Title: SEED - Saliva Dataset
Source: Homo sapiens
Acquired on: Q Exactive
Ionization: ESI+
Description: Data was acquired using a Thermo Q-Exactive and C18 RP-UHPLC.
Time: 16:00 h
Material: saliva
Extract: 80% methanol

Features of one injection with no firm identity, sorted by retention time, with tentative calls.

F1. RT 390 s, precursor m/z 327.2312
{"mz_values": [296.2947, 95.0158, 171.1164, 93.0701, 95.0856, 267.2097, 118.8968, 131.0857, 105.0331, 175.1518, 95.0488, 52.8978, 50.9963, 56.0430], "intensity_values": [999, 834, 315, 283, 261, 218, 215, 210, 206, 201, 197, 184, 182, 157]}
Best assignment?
Ion formula probably C22H31O2+.

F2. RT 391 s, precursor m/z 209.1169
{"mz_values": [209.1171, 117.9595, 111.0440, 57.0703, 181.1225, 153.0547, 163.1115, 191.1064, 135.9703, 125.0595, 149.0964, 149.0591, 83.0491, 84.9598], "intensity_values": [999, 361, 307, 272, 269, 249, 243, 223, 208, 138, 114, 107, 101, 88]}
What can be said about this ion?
Composition C12H17O3+; not identified further.
Peaks:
57.0703 C4H9+
83.0491 C5H7O+
111.0440 C6H7O2+ (loss of C6H10O)
125.0595 C7H9O2+ (loss of C5H8O)
149.0591 C9H9O2+ (loss of C3H8O)
149.0964 C10H13O+ (loss of C2H4O2)
153.0547 C8H9O3+ (loss of C4H8)
163.1115 C11H15O+ (loss of CH2O2)
181.1225 C11H17O2+ (loss of CO)
191.1064 C12H15O2+ (loss of H2O)
209.1171 C12H17O3+ (precursor)

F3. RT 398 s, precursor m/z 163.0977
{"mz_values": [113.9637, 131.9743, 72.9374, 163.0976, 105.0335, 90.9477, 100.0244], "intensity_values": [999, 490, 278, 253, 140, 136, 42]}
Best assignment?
Ion formula probably C8H11N4+. This spectrum alone may not be enough to confirm it. Some main peaks are unassigned, so the spectrum may be mixed.

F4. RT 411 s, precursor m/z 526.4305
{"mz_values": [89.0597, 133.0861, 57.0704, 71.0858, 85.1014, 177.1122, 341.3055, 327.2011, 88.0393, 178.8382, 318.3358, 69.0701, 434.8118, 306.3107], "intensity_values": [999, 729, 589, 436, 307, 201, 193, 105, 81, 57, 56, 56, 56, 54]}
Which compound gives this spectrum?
Tentatively CCCCCCCCCCCCCOCCOCCOCCOCCOCCOCCOCCO or a related isomer (C27H56O8, [M+NH4]+). Likely class: Organooxygen compounds.
Possible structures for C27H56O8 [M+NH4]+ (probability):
CCCCCCCCCCCCCOCCOCCOCCOCCOCCOCCOCCO (0.69)
CC(C)CCCCCCCCCCOCCOCCOCCOCCOCCOCCOCCO (0.04)
other (0.27)
Peaks:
57.0704 C4H9+
69.0701 C5H9+
71.0858 C5H11+
85.1014 C6H13+
327.2011 C14H31O8+

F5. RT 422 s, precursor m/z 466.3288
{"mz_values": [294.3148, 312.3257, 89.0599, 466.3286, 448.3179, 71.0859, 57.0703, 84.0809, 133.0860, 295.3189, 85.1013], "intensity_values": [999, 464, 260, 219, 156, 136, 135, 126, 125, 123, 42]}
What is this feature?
Ion C23H49NO6P+, likely [M+H]+ of C23H48NO6P; structure open. Likely class: Glycerophospholipids.
Possible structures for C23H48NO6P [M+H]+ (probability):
CCCCCCCCC=CCCCCCCCCC(CN)OP(=O)(O)OCC(O)CO (0.04)
CCCCCCCCC=CCCCCCCCCNCCOP(=O)(O)OCC(O)CO (in silico) (0.04)
other (0.92)
Peaks:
57.0703 C4H9+
71.0859 C5H11+
84.0809 C5H10N+
85.1013 C6H13+
294.3148 C20H40N+
312.3257 C20H42NO+
448.3179 C23H47NO5P+ (loss of H2O)
466.3286 C23H49NO6P+ (precursor)

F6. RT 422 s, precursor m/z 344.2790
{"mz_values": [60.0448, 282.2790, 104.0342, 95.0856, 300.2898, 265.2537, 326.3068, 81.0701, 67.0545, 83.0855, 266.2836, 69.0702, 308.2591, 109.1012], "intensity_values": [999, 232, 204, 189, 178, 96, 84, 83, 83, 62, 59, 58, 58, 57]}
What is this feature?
Ion formula probably C19H38NO4+.
Peaks:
60.0448 C2H6NO+
67.0545 C5H7+
69.0702 C5H9+
81.0701 C6H9+
83.0855 C6H11+
95.0856 C7H11+
104.0342 C3H6NO3+
109.1012 C8H13+
265.2537 C18H33O+ (loss of CH5NO3)
266.2836 C18H36N+ (loss of CH2O4)
282.2790 C18H36NO+ (loss of CH2O3)
300.2898 C18H38NO2+ (loss of CO2)
308.2591 C19H34NO2+ (loss of 2 H2O)

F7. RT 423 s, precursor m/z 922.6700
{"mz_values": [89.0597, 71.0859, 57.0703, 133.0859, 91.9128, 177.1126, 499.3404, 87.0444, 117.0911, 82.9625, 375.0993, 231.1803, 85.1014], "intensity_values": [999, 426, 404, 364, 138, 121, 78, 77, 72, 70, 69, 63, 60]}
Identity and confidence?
Tentatively CCCCCCCCCCCCCOCCOCCOCCOCCOCCOCCOCCOCCOCCOCCOCCOCCOCCOCCOCCOCCO or a related isomer (C45H92O17, [M+NH4]+).
Possible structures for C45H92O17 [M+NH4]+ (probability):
CCCCCCCCCCCCCOCCOCCOCCOCCOCCOCCOCCOCCOCCOCCOCCOCCOCCOCCOCCOCCO (0.33)
CC(C)CCCCCCCCCCOCCOCCOCCOCCOCCOCCOCCOCCOCCOCCOCCOCCOCCOCCOCCOCCO (0.09)
other (0.58)
Peaks:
57.0703 C4H9+
71.0859 C5H11+
85.1014 C6H13+
87.0444 C4H7O2+
89.0597 C4H9O2+
117.0911 C6H13O2+
133.0859 C6H13O3+
177.1126 C8H17O4+
499.3404 C31H47O5+

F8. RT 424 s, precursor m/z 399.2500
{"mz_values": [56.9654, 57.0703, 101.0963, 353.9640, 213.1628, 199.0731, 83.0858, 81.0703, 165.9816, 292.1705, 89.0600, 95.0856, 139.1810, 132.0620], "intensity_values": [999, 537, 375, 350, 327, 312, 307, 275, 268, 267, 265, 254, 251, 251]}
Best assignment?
Composition C18H40O7P+; not identified further.

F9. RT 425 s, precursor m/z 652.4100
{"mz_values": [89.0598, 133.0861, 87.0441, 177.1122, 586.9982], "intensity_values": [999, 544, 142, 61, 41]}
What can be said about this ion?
[M+NH4]+ of C28H58O15, probably HO-PEG14-OH, OCCOCCOCCOCCOCCOCCOCCOCCOCCOCCOCCOCCOCCOCCO. Likely class: Organooxygen compounds.
Possible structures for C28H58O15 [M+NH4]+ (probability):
HO-PEG14-OH, OCCOCCOCCOCCOCCOCCOCCOCCOCCOCCOCCOCCOCCOCCO (0.86)
other (0.14)
Peaks:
87.0441 C4H7O2+
89.0598 C4H9O2+ (*CCOCCO)
133.0861 C6H13O3+ (*CCOCCOCCO)
177.1122 C8H17O4+ (*CCOCCOCCOCCO)

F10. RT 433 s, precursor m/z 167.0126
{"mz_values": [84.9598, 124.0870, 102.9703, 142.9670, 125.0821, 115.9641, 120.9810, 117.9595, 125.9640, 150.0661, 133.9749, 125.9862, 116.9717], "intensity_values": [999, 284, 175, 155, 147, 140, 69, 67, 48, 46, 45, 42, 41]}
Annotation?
Reads as inorganic or metal-containing ion.

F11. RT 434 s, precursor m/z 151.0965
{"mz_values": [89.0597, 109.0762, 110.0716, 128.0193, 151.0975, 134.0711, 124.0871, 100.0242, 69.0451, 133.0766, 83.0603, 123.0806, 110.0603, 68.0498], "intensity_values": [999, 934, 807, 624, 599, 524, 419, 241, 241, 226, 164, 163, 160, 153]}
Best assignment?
Neutral losses: NH3 to 134.0711. Fragments with one fitting formula: 134.0711 C7H8N3+, 109.0762 C6H9N2+, 89.0597 C4H9O2+, 83.0603 C4H7N2+, 69.0451 C3H5N2+, 68.0498 C4H6N+.

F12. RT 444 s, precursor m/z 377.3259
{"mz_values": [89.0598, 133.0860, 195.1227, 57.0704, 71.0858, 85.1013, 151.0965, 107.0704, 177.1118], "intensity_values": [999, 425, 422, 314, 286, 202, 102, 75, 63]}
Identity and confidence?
Tentatively 2-[2-[2-(2-tridecoxyethoxy)ethoxy]ethoxy]ethanol, CCCCCCCCCCCCCOCCOCCOCCOCCO or a related isomer (C21H44O5, [M+H]+). Likely class: Organooxygen compounds.
Possible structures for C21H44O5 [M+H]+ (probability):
2-[2-[2-(2-tridecoxyethoxy)ethoxy]ethoxy]ethanol, CCCCCCCCCCCCCOCCOCCOCCOCCO (0.58)
other (0.42)
Peaks:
57.0704 C4H9+
71.0858 C5H11+
85.1013 C6H13+
107.0704 C4H11O3+
151.0965 C6H15O4+
195.1227 C8H19O5+

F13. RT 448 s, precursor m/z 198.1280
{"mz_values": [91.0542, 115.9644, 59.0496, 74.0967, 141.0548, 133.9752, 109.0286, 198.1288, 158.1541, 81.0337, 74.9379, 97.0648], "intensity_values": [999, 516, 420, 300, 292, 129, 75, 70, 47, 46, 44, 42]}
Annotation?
Composition C14H16N+; not identified further. This scan alone may not settle the call. Some main peaks are unassigned, so the spectrum may be mixed.

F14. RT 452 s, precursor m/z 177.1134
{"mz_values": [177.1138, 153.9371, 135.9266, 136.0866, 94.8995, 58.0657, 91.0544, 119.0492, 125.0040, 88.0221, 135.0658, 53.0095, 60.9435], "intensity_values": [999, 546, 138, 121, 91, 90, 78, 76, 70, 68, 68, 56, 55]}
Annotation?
Composition C9H13N4+; not identified further. Another ion of the same compound would help confirm this.

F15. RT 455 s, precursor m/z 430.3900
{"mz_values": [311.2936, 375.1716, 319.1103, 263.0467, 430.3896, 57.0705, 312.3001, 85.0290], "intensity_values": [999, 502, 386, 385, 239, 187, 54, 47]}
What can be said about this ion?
Ion formula probably C25H52NO4+. This scan alone may not settle the call.
